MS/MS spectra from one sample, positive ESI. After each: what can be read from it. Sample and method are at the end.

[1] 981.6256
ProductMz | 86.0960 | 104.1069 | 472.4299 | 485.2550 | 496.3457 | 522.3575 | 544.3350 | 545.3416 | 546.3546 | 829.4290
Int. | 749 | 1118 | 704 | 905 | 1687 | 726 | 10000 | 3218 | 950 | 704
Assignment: By mass alone: 104.1069 C5H14NO+, 86.0960 C5H12N+. RT 6.9 min.

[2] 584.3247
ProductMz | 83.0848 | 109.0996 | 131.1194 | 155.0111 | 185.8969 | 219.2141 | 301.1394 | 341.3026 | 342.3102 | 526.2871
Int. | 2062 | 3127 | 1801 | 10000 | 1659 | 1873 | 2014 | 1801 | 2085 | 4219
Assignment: By mass alone: 83.0848 C6H11+. RT 7.3 min.

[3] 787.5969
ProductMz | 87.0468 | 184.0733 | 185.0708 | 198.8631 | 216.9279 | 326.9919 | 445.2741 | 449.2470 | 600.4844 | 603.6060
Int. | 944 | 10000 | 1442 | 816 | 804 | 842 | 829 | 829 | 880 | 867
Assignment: Tentative composition C43H84N2O8P+. RT 11.5 min.
Annotated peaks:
m/z 185.0708 C11H9N2O+
m/z 445.2741 C23H42O6P+
m/z 603.6060 C41H79O2+ (C2H5N2O6P lost)

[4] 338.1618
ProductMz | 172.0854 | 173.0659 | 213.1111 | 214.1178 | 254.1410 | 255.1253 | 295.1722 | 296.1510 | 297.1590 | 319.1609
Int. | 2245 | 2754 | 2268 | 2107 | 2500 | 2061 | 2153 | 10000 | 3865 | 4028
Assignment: Neutral losses: C2H2O to 296.1510. RT 13.2 min.

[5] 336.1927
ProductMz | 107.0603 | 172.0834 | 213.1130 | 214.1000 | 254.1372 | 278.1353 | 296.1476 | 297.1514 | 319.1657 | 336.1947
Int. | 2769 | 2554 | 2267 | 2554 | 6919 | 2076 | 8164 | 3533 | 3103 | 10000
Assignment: Neutral losses: NH3 to 319.1657. By mass alone: 107.0603 C6H7N2+. RT 13.2 min.

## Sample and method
Species: Homo sapiens
Mass spectrometer: maXis
This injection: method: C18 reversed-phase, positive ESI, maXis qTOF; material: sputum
Project: Cross Sectional CF Sputum Samples
